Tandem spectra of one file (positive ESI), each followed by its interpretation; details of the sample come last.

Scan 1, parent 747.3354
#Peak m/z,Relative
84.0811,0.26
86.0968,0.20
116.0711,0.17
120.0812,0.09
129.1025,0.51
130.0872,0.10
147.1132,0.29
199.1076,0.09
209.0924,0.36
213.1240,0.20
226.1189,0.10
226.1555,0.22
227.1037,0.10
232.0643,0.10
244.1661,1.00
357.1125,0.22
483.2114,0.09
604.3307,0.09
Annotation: By mass alone: 147.1132 C6H15N2O2+, 129.1025 C6H13N2O+, 120.0812 C8H10N+, 116.0711 C5H10NO2+, 86.0968 C5H12N+, 84.0811 C5H10N+. Possible markers: 86.0968 (leucine or isoleucine immonium), 84.0811 (lysine or pipecolate immonium). tR 2.8 min.

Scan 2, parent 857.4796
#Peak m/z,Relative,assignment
113.9243,0.05,
120.0812,0.08,C8H10N+
141.1024,0.08,C7H13N2O+
169.0978,0.12,C8H13N2O2+
171.1489,0.08,C9H19N2O+
199.1081,0.61,C9H15N2O3+
199.1436,0.11,C10H19N2O2+
217.1345,0.78,C13H17N2O+
227.1030,0.96,C10H15N2O4+
229.1190,0.19,C10H17N2O4+
245.1299,0.25,C14H17N2O2+
326.1722,0.32,
344.1820,1.00,C15H26N3O6+
435.0790,0.05,
443.2499,0.21,
543.2838,0.07,
588.3010,0.34,C24H42N7O10+
854.6667,0.05,
Annotation: Tentative composition C42H65N8O11+. tR 2.9 min.
Possible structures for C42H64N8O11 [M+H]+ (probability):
  CC(NC(=O)C(NC(=O)C(N)C(C)C)C(C)C)C(=O)N1CCCC1C(=O)NC(Cc1ccccc1)C(=O)N1CCCC1C(=O)NC(CCC(=O)O)C(=O)NC(C(=O)O)C(C)C (in silico) (0.11)
  other (0.89)

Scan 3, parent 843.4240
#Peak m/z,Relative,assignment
195.0744,0.01,
211.1061,0.01,
245.1140,0.01,
304.1989,0.02,C12H26N5O4+
308.1599,0.03,
318.1418,0.01,
361.2233,0.02,
389.2231,0.01,
407.2288,0.11,
431.1921,0.01,
486.2686,0.01,
503.2978,0.01,
504.2802,0.24,
544.2737,0.01,
603.3486,0.16,
647.3051,0.04,
744.3560,0.15,
843.4245,1.00,C38H60N8NaO12+ (precursor)
Annotation: Tentative composition C38H60N8NaO12+. tR 2.8 min.
Possible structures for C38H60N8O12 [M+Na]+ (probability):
  CC(C)CC(NC(=O)C(NC(=O)C1CCCN1C(=O)C(CCC(=O)O)NC(=O)C1CCC(=O)N1)C(C)C)C(=O)NCC(=O)N1CCCC1C(=O)NC(C(=O)O)C(C)C (in silico) (0.10)
  other (0.90)

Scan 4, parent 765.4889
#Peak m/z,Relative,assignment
86.0967,0.13,C5H12N+
130.0502,0.04,C5H8NO3+
147.0767,0.23,C5H11N2O3+
169.1339,0.15,C9H17N2O+
183.1497,0.06,C10H19N2O+
185.1653,0.13,C10H21N2O+
197.1288,0.08,C10H17N2O2+
211.1447,0.10,C11H19N2O2+
213.1604,0.17,C11H21N2O2+
227.1033,0.06,C10H15N2O4+
244.1297,1.00,C10H18N3O4+
310.2123,0.10,C16H28N3O3+
326.2443,0.04,C17H32N3O3+
338.2074,0.03,
409.2826,0.04,
423.2976,0.04,
440.2514,0.16,C20H34N5O6+
522.3663,0.07,
Annotation: C37H65N8O9+; most likely C37H64N8O9 as [M+H]+. No structure assigned. tR 2.7 min.

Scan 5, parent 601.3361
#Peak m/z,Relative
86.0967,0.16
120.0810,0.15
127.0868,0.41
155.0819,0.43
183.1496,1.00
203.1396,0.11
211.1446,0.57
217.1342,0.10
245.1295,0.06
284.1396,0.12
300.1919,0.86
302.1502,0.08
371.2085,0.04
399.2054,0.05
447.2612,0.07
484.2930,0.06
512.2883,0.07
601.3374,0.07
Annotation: By mass alone: 155.0819 C7H11N2O2+, 127.0868 C6H11N2O+, 120.0810 C8H10N+, 86.0967 C5H12N+. Possible markers: 120.0810 (phenylalanine immonium), 86.0967 (leucine or isoleucine immonium). tR 2.7 min.

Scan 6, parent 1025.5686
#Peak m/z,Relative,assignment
98.0602,0.21,C5H8NO+
120.0810,1.00,C8H10N+
126.0552,0.22,C6H8NO2+
148.0605,0.15,C5H10NO4+
167.1184,0.13,C9H15N2O+
195.1133,0.23,C10H15N2O2+
209.0922,0.17,C10H13N2O3+
217.1342,0.58,C13H17N2O+
245.1330,0.44,
342.1821,0.55,C19H24N3O3+
355.1625,0.16,
358.2133,0.17,C20H28N3O3+
427.2712,0.27,
455.2663,0.35,
472.2937,0.19,
583.3243,0.46,
781.4622,0.40,
827.4317,0.75,
Annotation: Tentative composition C50H77N10O13+. tR 2.9 min.

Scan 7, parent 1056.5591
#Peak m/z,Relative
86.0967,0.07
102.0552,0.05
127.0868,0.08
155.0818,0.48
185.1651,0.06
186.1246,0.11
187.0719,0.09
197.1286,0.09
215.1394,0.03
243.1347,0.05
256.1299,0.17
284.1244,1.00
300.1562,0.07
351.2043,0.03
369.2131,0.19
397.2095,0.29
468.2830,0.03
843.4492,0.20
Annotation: By mass alone: 155.0818 C7H11N2O2+, 127.0868 C6H11N2O+, 102.0552 C4H8NO2+, 86.0967 C5H12N+. tR 2.8 min.

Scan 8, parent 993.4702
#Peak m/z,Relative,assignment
86.0967,0.25,C5H12N+
101.0711,0.21,C4H9N2O+
116.0708,0.24,C5H10NO2+
120.0810,0.24,C8H10N+
136.0760,0.24,C8H10NO+
184.0721,0.15,C7H10N3O3+
185.0563,0.14,C7H9N2O4+
226.0829,0.16,C9H12N3O4+
230.0778,0.45,C8H12N3O5+
233.1290,1.00,C13H17N2O2+
247.1040,0.22,C8H15N4O5+
261.1237,0.75,C14H17N2O3+
279.1341,0.15,C14H19N2O4+
341.1100,0.14,
358.1366,0.32,
376.1879,0.42,
505.2052,0.25,
618.2903,0.29,
Annotation: C47H65N10O14+; most likely C47H64N10O14 as [M+H]+. No structure assigned. tR 2.8 min.

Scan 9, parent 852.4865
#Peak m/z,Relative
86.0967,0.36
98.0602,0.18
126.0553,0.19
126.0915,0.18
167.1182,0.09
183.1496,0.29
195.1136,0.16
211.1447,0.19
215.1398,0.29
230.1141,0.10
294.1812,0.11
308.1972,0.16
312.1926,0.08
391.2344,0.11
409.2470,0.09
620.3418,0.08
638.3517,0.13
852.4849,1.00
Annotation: By mass alone: 167.1182 C9H15N2O+, 126.0915 C7H12NO+, 126.0553 C6H8NO2+, 98.0602 C5H8NO+, 86.0967 C5H12N+. Possible markers: 86.0967 (leucine or isoleucine immonium). tR 2.8 min.

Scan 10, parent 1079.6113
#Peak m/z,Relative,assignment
86.0966,1.00,C5H12N+
98.0603,0.28,C5H8NO+
126.0552,0.41,C6H8NO2+
126.0918,0.27,C7H12NO+
183.1496,0.41,C10H19N2O+
195.1128,0.28,C10H15N2O2+
200.1398,0.71,C9H18N3O2+
211.1442,0.39,C11H19N2O2+
215.1398,0.54,C10H19N2O3+
228.1353,0.18,C10H18N3O3+
294.1818,0.27,C15H24N3O3+
308.1962,0.59,C14H24N6O2+•
325.1882,0.18,
391.2351,0.31,
409.2470,0.28,C21H29N8O+
427.2546,0.18,
638.3596,0.19,
852.4856,0.85,
Annotation: [M+H]+ of C49H82N12O15; a weak lead is CCC(C)C(NC(=O)C(N)CC(N)=O)C(=O)N1CCCC1C(=O)N1CCCC1C(=O)NC(CC(C)C)C(=O)NC(C(=O)NC(CCC(N)=O)C(=O)NC(C(=O)N1CCCC1C(=O)NC(C(=O)O)C(C)C)C(C)O)C(C)O or something close to it. tR 2.7 min.
Possible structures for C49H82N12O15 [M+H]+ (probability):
  CCC(C)C(NC(=O)C(N)CC(N)=O)C(=O)N1CCCC1C(=O)N1CCCC1C(=O)NC(CC(C)C)C(=O)NC(C(=O)NC(CCC(N)=O)C(=O)NC(C(=O)N1CCCC1C(=O)NC(C(=O)O)C(C)C)C(C)O)C(C)O (0.29)
  other (0.71)

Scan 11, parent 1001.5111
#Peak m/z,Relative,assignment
120.0809,0.32,C8H10N+
127.0867,0.11,C6H11N2O+
136.0759,0.29,C8H10NO+
155.0818,0.86,C7H11N2O2+
183.1497,1.00,C10H19N2O+
213.0880,0.10,
217.1343,0.22,C13H17N2O+
230.1142,0.62,C9H16N3O4+
233.1285,0.31,C13H17N2O2+
240.1709,0.26,C12H22N3O2+
245.1292,0.12,C14H17N2O2+
252.1346,0.33,C12H18N3O3+
261.1237,0.19,C14H17N2O3+
337.2239,0.71,
365.2191,0.27,
594.3247,0.21,
772.4037,0.09,
1001.5179,0.39,C50H69N10O12+ (precursor)
Annotation: [M+H]+ of C50H68N10O12; a weak lead is CCC(C)C(NC(=O)C1CCCN1C(=O)CNC(=O)C1CCCN1C(=O)C(Cc1ccccc1)NC(=O)C1CCCN1C(=O)C(N)Cc1ccc(O)cc1)C(=O)N1CCCC1C(=O)NC(CC(N)=O)C(=O)O or something close to it. tR 2.8 min.
Possible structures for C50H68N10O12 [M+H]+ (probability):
  CCC(C)C(NC(=O)C1CCCN1C(=O)CNC(=O)C1CCCN1C(=O)C(Cc1ccccc1)NC(=O)C1CCCN1C(=O)C(N)Cc1ccc(O)cc1)C(=O)N1CCCC1C(=O)NC(CC(N)=O)C(=O)O (0.39)
  other (0.61)

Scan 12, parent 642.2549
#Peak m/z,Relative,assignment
86.0967,0.04,C5H12N+
120.0811,0.04,C8H10N+
188.0687,0.03,C9H11NNaO2+
217.1344,0.04,C13H17N2O+
227.1030,0.04,C10H15N2O4+
269.0938,0.05,
285.1201,0.07,C11H17N4O5+
370.1576,0.07,
382.1732,0.06,
398.1377,0.06,
416.1610,0.13,
499.1984,0.05,C23H32N4NaO5S+
513.2155,0.26,C24H34N4NaO5S+
527.1917,0.06,
545.2054,0.11,C24H34N4NaO7S+
624.2451,0.09,C29H39N5NaO7S+
625.2303,0.04,C29H38N4NaO8S+
642.2560,1.00,C29H41N5NaO8S+ (precursor)
Annotation: C29H41N5NaO8S+; most likely C29H41N5O8S as [M+Na]+. No structure assigned. tR 2.7 min.
Possible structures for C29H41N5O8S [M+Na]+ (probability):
  CSCCC(NC(=O)CCC(N)C(=O)O)C(=O)N1CCCC1C(=O)NC(Cc1ccccc1)C(=O)N1CCCC1C(=O)O (in silico) (0.21)
  other (0.79)

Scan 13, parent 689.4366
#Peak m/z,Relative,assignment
86.0967,0.05,C5H12N+
110.0715,0.45,C5H8N3+
138.0664,0.05,C6H8N3O+
166.0615,0.03,
178.1342,0.14,C10H16N3+
183.1496,0.14,C10H19N2O+
206.1293,0.04,C11H16N3O+
211.1445,0.08,C11H19N2O2+
223.1559,0.41,C11H19N4O+
229.1552,1.00,C11H21N2O3+
234.1239,0.03,
251.1506,0.47,C12H19N4O2+
364.2349,0.04,
439.2923,0.15,
461.2884,0.09,C23H37N6O4+
689.4362,0.18,C34H57N8O7+ (precursor)
Annotation: [M+H]+ of C34H56N8O7; a weak lead is CC(C)CC(NC(=O)C1CCCN1C(=O)C(CC(C)C)NC(=O)C1CCCN1C(=O)C(CC(C)C)NC(=O)C(N)Cc1cnc[nH]1)C(=O)O or something close to it. tR 2.8 min.
Possible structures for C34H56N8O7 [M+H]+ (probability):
  CC(C)CC(NC(=O)C1CCCN1C(=O)C(CC(C)C)NC(=O)C1CCCN1C(=O)C(CC(C)C)NC(=O)C(N)Cc1cnc[nH]1)C(=O)O (0.31)
  CC(C)CC(N)C(=O)NC(Cc1cnc[nH]1)C(=O)NC(CC(C)C)C(=O)N1CCCC1C(=O)NC(CC(C)C)C(=O)N1CCCC1C(=O)O (0.04)
  other (0.65)

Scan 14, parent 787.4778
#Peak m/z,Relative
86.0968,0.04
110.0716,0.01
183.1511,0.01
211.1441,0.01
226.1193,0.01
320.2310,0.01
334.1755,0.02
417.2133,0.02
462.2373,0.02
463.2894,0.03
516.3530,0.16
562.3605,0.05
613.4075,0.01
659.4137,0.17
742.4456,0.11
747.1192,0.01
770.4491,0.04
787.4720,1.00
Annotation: By mass alone: 110.0716 C5H8N3+, 86.0968 C5H12N+. Possible markers: 86.0968 (leucine or isoleucine immonium). tR 2.7 min.

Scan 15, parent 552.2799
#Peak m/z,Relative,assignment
188.0684,0.02,
195.0746,0.05,C7H12N2NaO3+
296.1368,0.12,
324.1320,0.03,
342.1433,0.24,C16H21N3NaO4+
438.2128,0.02,
439.1962,0.62,C21H28N4NaO5+
552.2804,1.00,C27H39N5NaO6+ (precursor)
Annotation: [M+Na]+ of C27H39N5O6; a weak lead is CC(C)CC(NC(=O)C1CCCN1C(=O)C(Cc1ccccc1)NC(=O)C1CCCN1C(=O)CN)C(=O)O or something close to it. Likely class: Polypeptides. tR 2.8 min.
Possible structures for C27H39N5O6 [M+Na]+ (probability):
  CCC(C)C(NC(=O)C1CCCN1C(=O)C(Cc1ccccc1)NC(=O)C1CCCN1C(=O)CN)C(=O)O (0.30)
  CC(C)CC(NC(=O)C1CCCN1C(=O)C(Cc1ccccc1)NC(=O)C1CCCN1C(=O)CN)C(=O)O (0.19)
  other (0.51)

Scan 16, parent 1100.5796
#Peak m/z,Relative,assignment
120.0810,0.07,C8H10N+
127.0868,0.08,C6H11N2O+
136.0760,0.22,C8H10NO+
155.0818,0.85,C7H11N2O2+
183.1496,1.00,C10H19N2O+
211.1450,0.06,C11H19N2O2+
213.0876,0.08,C9H13N2O4+
217.1341,0.44,C13H17N2O+
230.1141,0.59,C9H16N3O4+
235.1446,0.21,C13H19N2O2+
240.1711,0.18,C12H22N3O2+
245.1287,0.23,C14H17N2O2+
252.1347,0.40,C12H18N3O3+
263.1393,0.19,C14H19N2O3+
337.2239,0.79,
365.2196,0.35,
594.3262,0.37,
838.4489,0.08,
Annotation: [M+H]+ of C55H77N11O13; a weak lead is CCC(C)C(NC(=O)C1CCCN1C(=O)CNC(=O)C1CCCN1C(=O)C(Cc1ccccc1)NC(=O)C1CCCN1C(=O)C(Cc1ccc(O)cc1)NC(=O)C(N)C(C)C)C(=O)N1CCCC1C(=O)NC(CC(N)=O)C(=O)O or something close to it. Likely class: Carboxylic acids and derivatives. tR 2.9 min.
Possible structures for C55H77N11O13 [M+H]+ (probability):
  CCC(C)C(NC(=O)C1CCCN1C(=O)CNC(=O)C1CCCN1C(=O)C(Cc1ccccc1)NC(=O)C1CCCN1C(=O)C(Cc1ccc(O)cc1)NC(=O)C(N)C(C)C)C(=O)N1CCCC1C(=O)NC(CC(N)=O)C(=O)O (0.20)
  other (0.80)

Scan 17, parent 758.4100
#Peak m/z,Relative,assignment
120.0810,0.06,C8H10N+
143.1182,0.04,C7H15N2O+
169.0976,0.04,
171.1130,0.05,C8H15N2O2+
183.1133,0.06,C9H15N2O2+
199.1080,0.44,C9H15N2O3+
217.1341,0.41,C13H17N2O+
227.1032,0.64,C10H15N2O4+
229.1187,0.22,C10H17N2O4+
245.1308,0.15,
247.1292,0.06,C10H19N2O5+
268.1655,0.08,C13H22N3O3+
326.1713,0.06,C15H24N3O5+
344.1824,1.00,
387.2396,0.04,
471.2259,0.03,
491.2512,0.04,
588.3043,0.27,C29H42N5O8+
Annotation: C37H56N7O10+; most likely C37H55N7O10 as [M+H]+. No structure assigned. Likely class: Carboxylic acids and derivatives. tR 2.7 min.
Possible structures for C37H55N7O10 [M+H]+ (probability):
  CC(NC(=O)C(N)C(C)C)C(=O)N1CCCC1C(=O)NC(Cc1ccccc1)C(=O)N1CCCC1C(=O)NC(CCC(=O)O)C(=O)NC(C(=O)O)C(C)C (in silico) (0.22)
  other (0.78)

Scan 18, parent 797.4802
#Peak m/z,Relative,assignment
84.0446,0.28,C4H6NO+
86.0967,0.30,C5H12N+
101.0712,0.59,C4H9N2O+
115.0868,0.27,C5H11N2O+
169.1337,0.22,C9H17N2O+
197.1289,0.32,C10H17N2O2+
198.1245,0.16,C9H16N3O2+
225.1237,0.10,C11H17N2O3+
226.1192,1.00,C10H16N3O3+
243.1336,0.10,C11H19N2O4+
307.1761,0.12,
325.1876,0.20,C15H25N4O4+
339.2035,0.34,
438.2717,0.17,
468.2461,0.23,
567.3150,0.30,C26H43N6O8+
680.3991,0.25,C32H54N7O9+
797.4796,0.53,C37H65N8O11+ (precursor)
Annotation: Tentative composition C37H65N8O11+. tR 2.8 min.

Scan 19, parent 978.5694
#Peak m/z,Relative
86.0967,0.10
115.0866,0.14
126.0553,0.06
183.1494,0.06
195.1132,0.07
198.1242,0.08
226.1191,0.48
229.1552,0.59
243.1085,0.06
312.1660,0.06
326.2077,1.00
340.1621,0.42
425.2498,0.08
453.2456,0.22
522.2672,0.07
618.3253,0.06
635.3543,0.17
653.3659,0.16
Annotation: By mass alone: 126.0553 C6H8NO2+, 115.0866 C5H11N2O+, 86.0967 C5H12N+. tR 2.9 min.

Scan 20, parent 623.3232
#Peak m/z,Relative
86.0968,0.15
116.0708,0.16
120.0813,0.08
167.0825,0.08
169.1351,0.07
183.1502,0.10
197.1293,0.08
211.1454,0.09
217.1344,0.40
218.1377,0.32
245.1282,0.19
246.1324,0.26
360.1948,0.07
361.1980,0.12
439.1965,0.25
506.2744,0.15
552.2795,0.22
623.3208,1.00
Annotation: By mass alone: 120.0813 C8H10N+, 116.0708 C5H10NO2+, 86.0968 C5H12N+. Possible markers: 120.0813 (phenylalanine immonium), 86.0968 (leucine or isoleucine immonium). tR 2.7 min.

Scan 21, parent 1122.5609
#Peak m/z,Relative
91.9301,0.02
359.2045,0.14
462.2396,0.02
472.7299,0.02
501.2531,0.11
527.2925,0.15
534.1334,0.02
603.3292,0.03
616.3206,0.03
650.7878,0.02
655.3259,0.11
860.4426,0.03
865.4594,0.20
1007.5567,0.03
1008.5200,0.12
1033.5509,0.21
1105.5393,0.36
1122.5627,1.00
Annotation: C55H77N11NaO13+; most likely C55H77N11O13 as [M+Na]+. No structure assigned. Likely class: Carboxylic acids and derivatives. This ion alone may not settle the call. tR 2.9 min.

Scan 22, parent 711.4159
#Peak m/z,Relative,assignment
86.0968,0.01,
132.0531,0.01,C5H7N3Na+
138.0530,0.01,
245.1376,0.01,C11H18N4NaO+
251.1366,0.02,
291.1443,0.01,
348.1905,0.03,
388.1968,0.05,C17H27N5NaO4+
455.2751,0.11,
461.2758,0.03,
483.2700,0.01,
501.2806,0.10,
568.3583,0.01,C28H47N7NaO4+
597.3488,0.01,C28H46N8NaO5+
598.3339,0.23,
614.3638,0.01,C29H49N7NaO6+
711.4183,1.00,C34H56N8NaO7+ (precursor)
Annotation: C34H56N8NaO7+; most likely C34H56N8O7 as [M+Na]+. No structure assigned. tR 2.8 min.
Possible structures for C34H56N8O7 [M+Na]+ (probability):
  CC(C)CC(NC(=O)C1CCCN1C(=O)C(CC(C)C)NC(=O)C1CCCN1C(=O)C(CC(C)C)NC(=O)C(N)Cc1cnc[nH]1)C(=O)O (0.27)
  other (0.73)

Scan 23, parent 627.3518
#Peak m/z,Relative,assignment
86.0967,0.03,
120.0810,0.06,C8H10N+
127.0868,0.17,C6H11N2O+
155.0818,0.36,C7H11N2O2+
183.1496,0.08,C10H19N2O+
217.1342,0.22,C13H17N2O+
229.1552,1.00,C11H21N2O3+
240.1712,0.02,
245.1289,0.12,C14H17N2O2+
252.1344,0.05,C12H18N3O3+
270.1454,0.04,C12H20N3O4+
286.1761,0.25,C13H24N3O4+
337.2238,0.06,
383.2298,0.85,C18H31N4O5+
399.2036,0.03,
527.8011,0.02,
530.2977,0.04,
627.3515,0.14,C32H47N6O7+ (precursor)
Annotation: [M+H]+ of C32H46N6O7; probably Isoleucine, L-prolyl-phenylalanyl-prolylglycyl-prolyl-, CCC(C)C(NC(=O)C1CCCN1C(=O)CNC(=O)C1CCCN1C(=O)C(Cc1ccccc1)NC(=O)C1CCCN1)C(=O)O or a near isomer. Likely class: Polypeptides. tR 2.7 min.
Possible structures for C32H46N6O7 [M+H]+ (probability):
  Isoleucine, L-prolyl-phenylalanyl-prolylglycyl-prolyl-, CCC(C)C(NC(=O)C1CCCN1C(=O)CNC(=O)C1CCCN1C(=O)C(Cc1ccccc1)NC(=O)C1CCCN1)C(=O)O (0.72)
  CC(C)CC(NC(=O)C1CCCN1C(=O)CNC(=O)C1CCCN1C(=O)C(Cc1ccccc1)NC(=O)C1CCCN1)C(=O)O (in silico) (0.03)
  other (0.25)

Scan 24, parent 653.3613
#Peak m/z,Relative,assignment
98.0603,0.22,C5H8NO+
120.0810,1.00,C8H10N+
126.0552,0.25,C6H8NO2+
146.0967,0.25,C10H12N+
195.1132,0.26,C10H15N2O2+
217.1340,0.59,C13H17N2O+
226.1190,0.36,C10H16N3O3+
229.1556,0.18,C11H21N2O3+
243.1494,0.31,C15H19N2O+
245.1291,0.86,C14H17N2O2+
340.1627,0.26,C14H22N5O5+
342.1824,0.72,C19H24N3O3+
358.2134,0.32,C20H28N3O3+
427.2711,0.61,
455.2662,0.98,
526.3401,0.38,
554.3353,0.99,C28H42N8O4+•
625.4102,0.28,
Annotation: C29H49N8O9+; most likely C29H48N8O9 as [M+H]+. No structure assigned. A better scan would help confirm this. tR 2.9 min.

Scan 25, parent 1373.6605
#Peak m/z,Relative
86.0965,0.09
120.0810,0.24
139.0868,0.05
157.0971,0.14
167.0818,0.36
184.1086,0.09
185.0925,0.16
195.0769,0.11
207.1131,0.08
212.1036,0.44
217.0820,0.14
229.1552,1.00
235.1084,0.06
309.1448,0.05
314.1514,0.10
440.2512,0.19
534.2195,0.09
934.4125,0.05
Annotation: By mass alone: 167.0818 C8H11N2O2+, 157.0971 C7H13N2O2+, 139.0868 C7H11N2O+, 120.0810 C8H10N+, 86.0965 C5H12N+. Possible markers: 120.0810 (phenylalanine immonium). tR 2.9 min.

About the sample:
Species: Bacillus subtilis
Mass spectrometer: Q Exactive
Genotype: surfactin (srf) cluster knockout
Data set: IIN - Bacillus subtilis delta-SRF
